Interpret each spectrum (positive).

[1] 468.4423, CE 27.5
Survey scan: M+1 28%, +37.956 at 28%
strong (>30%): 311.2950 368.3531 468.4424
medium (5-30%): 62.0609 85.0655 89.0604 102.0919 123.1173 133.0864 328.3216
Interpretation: Likely CCCCCCCCCCCCCCCCCC(=O)OCCN1C(C)(C)CC(O)CC1(C)C or a close isomer (C29H57NO3, [M+H]+). Estimated probability 0.71. RT = 5.2 min.
Peak assignments: 62.0609 = C2H8NO+ | 85.0655 = C5H9O+ | 102.0919 = C5H12NO+ | 123.1173 = C9H15+ | 311.2950 = C20H39O2+ | 328.3216 = C20H42NO2+ | 368.3531 = C23H46NO2+ | 468.4424 = C29H58NO3+ precursor
Candidates for C29H57NO3 [M+H]+, with the chance of each: CCCCCCCCCCCCCCCCCC(=O)OCCN1C(C)(C)CC(O)CC1(C)C (0.71) | other (0.29)

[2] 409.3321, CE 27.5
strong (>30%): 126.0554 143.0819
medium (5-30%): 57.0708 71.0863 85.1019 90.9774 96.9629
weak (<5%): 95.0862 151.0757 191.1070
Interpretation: Best ion formula, uncertain: C25H45O4+. The call may need more than this one scan. Much of the strong signal is not assigned to this ion. The spectrum may be mixed. RT = 5.2 min

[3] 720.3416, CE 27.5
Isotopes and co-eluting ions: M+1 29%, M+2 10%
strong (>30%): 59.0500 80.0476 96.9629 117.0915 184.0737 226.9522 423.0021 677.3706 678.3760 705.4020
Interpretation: By mass alone: 117.0915 C6H13O2+. Formula: undetermined. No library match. RT = 5.2 min

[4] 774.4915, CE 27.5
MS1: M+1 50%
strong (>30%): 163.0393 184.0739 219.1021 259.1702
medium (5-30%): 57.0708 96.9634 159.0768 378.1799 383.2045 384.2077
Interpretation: By mass alone: 159.0768 C6H11N2O3+. Formula: undetermined. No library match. RT = 5.2 min

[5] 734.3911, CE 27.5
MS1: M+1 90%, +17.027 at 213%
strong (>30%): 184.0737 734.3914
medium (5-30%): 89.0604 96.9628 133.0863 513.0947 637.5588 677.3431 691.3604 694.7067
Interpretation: By mass alone: 133.0863 C6H13O3+, 89.0604 C4H9O2+. Often a marker: 133.0863 (polyethylene glycol unit), 89.0604 (polyethylene glycol unit); isomers are possible. Formula: undetermined. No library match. RT = 5.3 min

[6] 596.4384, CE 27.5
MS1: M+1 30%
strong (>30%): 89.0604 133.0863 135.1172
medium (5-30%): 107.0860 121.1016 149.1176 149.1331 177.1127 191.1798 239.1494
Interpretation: Best ion formula, uncertain: C30H62NO10+. Estimated probability 0.52. RT = 5.3 min.
Peak assignments: 89.0604 = C4H9O2+ | 107.0860 = C8H11+ | 121.1016 = C9H13+ | 133.0863 = C6H13O3+ | 135.1172 = C10H15+ | 149.1176 = C7H17O3+ | 149.1331 = C11H17+ | 177.1127 = C8H17O4+ | 191.1798 = C14H23+ | 239.1494 = C10H23O6+

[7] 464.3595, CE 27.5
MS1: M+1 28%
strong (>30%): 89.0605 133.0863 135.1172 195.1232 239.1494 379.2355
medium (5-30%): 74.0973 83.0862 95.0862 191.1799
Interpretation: Best ion formula, uncertain: C24H50NO7+. The call may need more than this one scan. Estimated probability 0.81. RT = 5.3 min.
Peak assignments: 83.0862 = C6H11+ | 95.0862 = C7H11+ | 135.1172 = C10H15+ | 191.1799 = C14H23+ | 195.1232 = C8H19O5+ | 239.1494 = C10H23O6+

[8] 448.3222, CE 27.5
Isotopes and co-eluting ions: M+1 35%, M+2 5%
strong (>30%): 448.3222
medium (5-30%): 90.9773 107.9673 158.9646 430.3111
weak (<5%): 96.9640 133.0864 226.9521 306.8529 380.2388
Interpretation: Precursor loses H2O to 430.3111. By mass alone: 133.0864 C6H13O3+. Often a marker: 133.0864 (polyethylene glycol unit); isomers are possible. Formula: undetermined. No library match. RT = 5.3 min

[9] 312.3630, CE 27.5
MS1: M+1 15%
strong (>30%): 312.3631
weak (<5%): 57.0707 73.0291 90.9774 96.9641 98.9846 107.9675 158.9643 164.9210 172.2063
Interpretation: By mass alone: 172.2063 C11H26N+, 73.0291 C3H5O2+. Formula: undetermined. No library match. RT = 5.3 min

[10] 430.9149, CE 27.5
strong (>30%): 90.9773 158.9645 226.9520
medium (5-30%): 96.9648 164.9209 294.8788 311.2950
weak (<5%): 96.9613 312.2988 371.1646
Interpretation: Probably not a sample metabolite as such: salt cluster ion, C6H6O12Na7+. Estimated probability 0.84. The spectrum may be mixed. RT = 5.3 min

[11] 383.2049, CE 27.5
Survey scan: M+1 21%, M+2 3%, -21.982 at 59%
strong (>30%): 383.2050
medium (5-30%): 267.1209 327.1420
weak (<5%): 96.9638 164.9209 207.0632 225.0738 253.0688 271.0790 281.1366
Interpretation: Likely Tributyl citrate, CCCCOC(=O)CC(O)(CC(=O)OCCCC)C(=O)OCCCC (C18H32O7, [M+Na]+). Estimated probability 0.89. RT = 5.3 min.
Peak assignments: 207.0632 = C9H12NaO4+ | 225.0738 = C9H14NaO5+ | 267.1209 = C12H20NaO5+ | 271.0790 = C10H16NaO7+ | 281.1366 = C13H22NaO5+ | 327.1420 = C14H24NaO7+ loss of C4H8 | 383.2050 = C18H32NaO7+ precursor
Candidates for C18H32O7 [M+Na]+, with the chance of each: Tributyl citrate, CCCCOC(=O)CC(O)(CC(=O)OCCCC)C(=O)OCCCC (0.89) | tris(2-methylpropyl) 2-hydroxypropane-1,2,3-tricarboxylate, CC(C)COC(=O)CC(O)(CC(=O)OCC(C)C)C(=O)OCC(C)C (0.06) | other (0.05)

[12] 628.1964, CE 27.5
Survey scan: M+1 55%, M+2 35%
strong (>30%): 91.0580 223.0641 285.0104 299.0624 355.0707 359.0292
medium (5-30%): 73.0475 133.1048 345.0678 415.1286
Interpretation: Reads as siloxane background ion. Estimated probability 0.95. RT = 5.3 min

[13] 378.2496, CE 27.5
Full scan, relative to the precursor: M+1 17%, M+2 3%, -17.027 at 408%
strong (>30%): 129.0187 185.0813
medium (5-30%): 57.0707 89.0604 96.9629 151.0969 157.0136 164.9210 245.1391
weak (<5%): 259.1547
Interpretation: Likely Tributyl citrate, CCCCOC(=O)CC(O)(CC(=O)OCCCC)C(=O)OCCCC (C18H32O7, [M+NH4]+). Likely class: Carboxylic acids and derivatives. Estimated probability 0.72. RT = 5.3 min.
Peak assignments: 57.0707 = C4H9+ (piece *CCCC) | 89.0604 = C4H9O2+ | 129.0187 = C5H5O4+ | 151.0969 = C6H15O4+ | 157.0136 = C6H5O5+ | 185.0813 = C9H13O4+ | 245.1391 = C12H21O5+ (piece *C(O)(CC(=O)OCCCC)C(=O)OCCCC) | 259.1547 = C13H23O5+
Candidates for C18H32O7 [M+NH4]+, with the chance of each: Tributyl citrate, CCCCOC(=O)CC(O)(CC(=O)OCCCC)C(=O)OCCCC (0.72) | tris(2-methylpropyl) 2-hydroxypropane-1,2,3-tricarboxylate, CC(C)COC(=O)CC(O)(CC(=O)OCC(C)C)C(=O)OCC(C)C (0.05) | dibutyl 2-(1-butylperoxyethenyl)-2-hydroxybutanedioate, C=C(OOCCCC)C(O)(CC(=O)OCCCC)C(=O)OCCCC (0.03) | other (0.20)

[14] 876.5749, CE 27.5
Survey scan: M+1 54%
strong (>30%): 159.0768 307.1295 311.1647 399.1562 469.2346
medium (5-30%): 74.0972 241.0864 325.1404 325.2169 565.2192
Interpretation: By mass alone: 159.0768 C6H11N2O3+. Formula: undetermined. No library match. RT = 5.3 min

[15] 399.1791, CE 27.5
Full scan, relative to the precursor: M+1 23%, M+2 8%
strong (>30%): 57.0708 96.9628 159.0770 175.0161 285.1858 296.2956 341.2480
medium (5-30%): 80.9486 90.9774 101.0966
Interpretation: Ion formula C18H32KO7+; adduct and structure open. Another ion of the same compound would help confirm this. RT = 5.4 min

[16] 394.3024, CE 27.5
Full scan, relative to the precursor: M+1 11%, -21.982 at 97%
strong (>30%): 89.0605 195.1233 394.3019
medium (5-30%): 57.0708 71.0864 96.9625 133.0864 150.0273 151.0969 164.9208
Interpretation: By mass alone: 151.0969 C6H15O4+, 133.0864 C6H13O3+, 89.0605 C4H9O2+. Often a marker: 133.0864 (polyethylene glycol unit), 89.0605 (polyethylene glycol unit); isomers are possible. Formula: undetermined. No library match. RT = 5.4 min

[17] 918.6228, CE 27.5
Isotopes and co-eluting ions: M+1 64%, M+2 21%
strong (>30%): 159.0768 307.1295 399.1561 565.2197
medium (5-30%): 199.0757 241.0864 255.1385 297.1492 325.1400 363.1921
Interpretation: By mass alone: 159.0768 C6H11N2O3+. Formula: undetermined. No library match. RT = 5.4 min

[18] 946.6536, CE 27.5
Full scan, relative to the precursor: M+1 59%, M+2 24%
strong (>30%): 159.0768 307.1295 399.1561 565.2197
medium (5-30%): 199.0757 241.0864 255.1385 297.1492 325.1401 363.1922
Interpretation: By mass alone: 159.0768 C6H11N2O3+. Formula: undetermined. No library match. RT = 5.4 min

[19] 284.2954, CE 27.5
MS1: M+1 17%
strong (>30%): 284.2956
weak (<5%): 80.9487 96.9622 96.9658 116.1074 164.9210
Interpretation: Best ion formula, uncertain: C18H38NO+. RT = 5.5 min

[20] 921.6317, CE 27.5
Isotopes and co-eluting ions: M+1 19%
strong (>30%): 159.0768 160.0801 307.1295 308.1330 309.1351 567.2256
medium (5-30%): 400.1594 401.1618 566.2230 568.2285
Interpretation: By mass alone: 159.0768 C6H11N2O3+. Formula: undetermined. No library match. RT = 5.5 min

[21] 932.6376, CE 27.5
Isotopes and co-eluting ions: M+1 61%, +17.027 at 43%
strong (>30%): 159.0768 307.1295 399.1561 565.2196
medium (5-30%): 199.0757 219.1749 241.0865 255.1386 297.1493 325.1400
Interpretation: By mass alone: 159.0768 C6H11N2O3+. Formula: undetermined. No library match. RT = 5.5 min

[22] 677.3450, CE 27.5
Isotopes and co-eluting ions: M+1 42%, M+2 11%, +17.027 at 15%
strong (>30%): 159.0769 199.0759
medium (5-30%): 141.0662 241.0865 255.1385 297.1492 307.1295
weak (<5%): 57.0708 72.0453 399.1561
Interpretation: By mass alone: 159.0769 C6H11N2O3+, 141.0662 C6H9N2O2+. Formula candidates: C38H49N2O9+ (91% of fragment height). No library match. RT = 5.5 min

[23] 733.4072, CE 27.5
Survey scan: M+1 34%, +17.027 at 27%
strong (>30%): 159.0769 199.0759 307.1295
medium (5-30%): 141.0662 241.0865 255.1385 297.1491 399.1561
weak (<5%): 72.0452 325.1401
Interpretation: By mass alone: 159.0769 C6H11N2O3+, 141.0662 C6H9N2O2+. Formula candidates: C42H57N2O9+ (95% of fragment height). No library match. RT = 5.5 min

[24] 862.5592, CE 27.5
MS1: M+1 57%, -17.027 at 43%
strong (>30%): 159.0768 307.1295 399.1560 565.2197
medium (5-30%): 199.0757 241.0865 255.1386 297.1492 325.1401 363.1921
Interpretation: By mass alone: 159.0768 C6H11N2O3+. Formula: undetermined. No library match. RT = 5.5 min

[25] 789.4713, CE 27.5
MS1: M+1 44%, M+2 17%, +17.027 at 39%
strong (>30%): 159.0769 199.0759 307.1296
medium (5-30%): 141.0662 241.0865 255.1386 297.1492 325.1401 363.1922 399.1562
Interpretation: By mass alone: 159.0769 C6H11N2O3+, 141.0662 C6H9N2O2+. Formula: undetermined. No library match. RT = 5.5 min

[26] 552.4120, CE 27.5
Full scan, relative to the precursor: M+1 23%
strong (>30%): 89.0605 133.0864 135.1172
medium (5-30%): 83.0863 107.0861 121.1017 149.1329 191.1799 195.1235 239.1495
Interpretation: Best ion formula, uncertain: C28H58NO9+. Estimated probability 0.64. RT = 5.5 min.
Peak assignments: 83.0863 = C6H11+ | 89.0605 = C4H9O2+ | 107.0861 = C8H11+ | 121.1017 = C9H13+ | 133.0864 = C6H13O3+ | 135.1172 = C10H15+ | 149.1329 = C11H17+ | 191.1799 = C14H23+ | 195.1235 = C8H19O5+ | 239.1495 = C10H23O6+

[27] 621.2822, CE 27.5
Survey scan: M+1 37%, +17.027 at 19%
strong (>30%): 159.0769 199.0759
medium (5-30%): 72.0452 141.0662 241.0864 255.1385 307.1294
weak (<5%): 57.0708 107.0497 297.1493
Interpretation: By mass alone: 159.0769 C6H11N2O3+, 141.0662 C6H9N2O2+. Formula candidates: C34H41N2O9+ (89% of fragment height). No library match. RT = 5.5 min

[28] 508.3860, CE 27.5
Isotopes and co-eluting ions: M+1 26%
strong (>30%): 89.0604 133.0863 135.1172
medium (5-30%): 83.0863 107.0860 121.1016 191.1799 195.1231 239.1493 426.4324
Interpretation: Likely formula C26H50O8 ([M+NH4]+, ion C26H54NO8+). Estimated probability 0.77. RT = 5.5 min.
Peak assignments: 83.0863 = C6H11+ | 89.0604 = C4H9O2+ | 107.0860 = C8H11+ | 121.1016 = C9H13+ | 133.0863 = C6H13O3+ | 135.1172 = C10H15+ | 191.1799 = C14H23+ | 195.1231 = C8H19O5+ | 239.1493 = C10H23O6+

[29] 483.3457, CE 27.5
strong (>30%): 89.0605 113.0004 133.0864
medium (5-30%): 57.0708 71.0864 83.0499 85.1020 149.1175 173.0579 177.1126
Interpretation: Best ion formula, uncertain: C29H48NaO4+. The call may need more than this one scan. Estimated probability 0.76. The spectrum may be mixed. RT = 5.5 min.
Peak assignments: 57.0708 = C4H9+ | 71.0864 = C5H11+ | 83.0499 = C5H7O+ | 85.1020 = C6H13+ | 149.1175 = C7H17O3+ | 173.0579 = C9H10NaO2+

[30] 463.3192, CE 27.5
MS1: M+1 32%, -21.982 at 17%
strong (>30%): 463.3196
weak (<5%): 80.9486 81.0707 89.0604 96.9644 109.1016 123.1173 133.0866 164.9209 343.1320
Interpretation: By mass alone: 133.0866 C6H13O3+, 123.1173 C9H15+, 109.1016 C8H13+, 89.0604 C4H9O2+, 81.0707 C6H9+. Often a marker: 133.0866 (polyethylene glycol unit), 89.0604 (polyethylene glycol unit); isomers are possible. Formula: undetermined. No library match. RT = 5.5 min

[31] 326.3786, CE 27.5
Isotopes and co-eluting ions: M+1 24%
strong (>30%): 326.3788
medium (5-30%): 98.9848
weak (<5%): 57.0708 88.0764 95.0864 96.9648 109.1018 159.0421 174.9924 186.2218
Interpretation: Best ion formula, uncertain: C22H48N+. RT = 5.5 min

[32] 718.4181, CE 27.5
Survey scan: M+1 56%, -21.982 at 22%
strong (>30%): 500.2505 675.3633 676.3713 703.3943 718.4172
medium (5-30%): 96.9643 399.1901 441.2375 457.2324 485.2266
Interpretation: Precursor loses C3H6 to 676.3713. Formula candidates: C39H60NO11+ (83% of fragment height). Assuming C39H60NO11+: peaks explained: 676.3713 C36H54NO11+, 500.2505 C24H38NO10+. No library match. RT = 5.5 min

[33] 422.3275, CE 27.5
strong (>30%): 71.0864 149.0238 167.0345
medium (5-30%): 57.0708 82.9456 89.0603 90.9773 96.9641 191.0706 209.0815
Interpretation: By mass alone: 89.0603 C4H9O2+. Formula: undetermined. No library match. RT = 5.6 min

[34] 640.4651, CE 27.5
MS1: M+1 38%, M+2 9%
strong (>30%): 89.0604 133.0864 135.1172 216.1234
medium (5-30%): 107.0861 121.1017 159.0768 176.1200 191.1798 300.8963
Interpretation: Best ion formula, uncertain: C32H66NO11+. The call may need more than this one scan. Estimated probability 0.79. RT = 5.6 min.
Peak assignments: 89.0604 = C4H9O2+ | 107.0861 = C8H11+ | 121.1017 = C9H13+ | 133.0864 = C6H13O3+ | 135.1172 = C10H15+ | 176.1200 = C12H16O+• | 191.1798 = C14H23+ | 216.1234 = C10H18NO4+

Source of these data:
Sample origin: Homo sapiens
Instrument: Thermo Q Exactive Orbitrap
Preparation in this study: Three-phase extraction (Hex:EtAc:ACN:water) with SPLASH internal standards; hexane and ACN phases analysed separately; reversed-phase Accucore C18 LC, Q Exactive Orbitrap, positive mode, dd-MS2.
Material: adipose tissue
Clinical group: healthy
Extract: acetonitrile phase (polar lipids)
Sample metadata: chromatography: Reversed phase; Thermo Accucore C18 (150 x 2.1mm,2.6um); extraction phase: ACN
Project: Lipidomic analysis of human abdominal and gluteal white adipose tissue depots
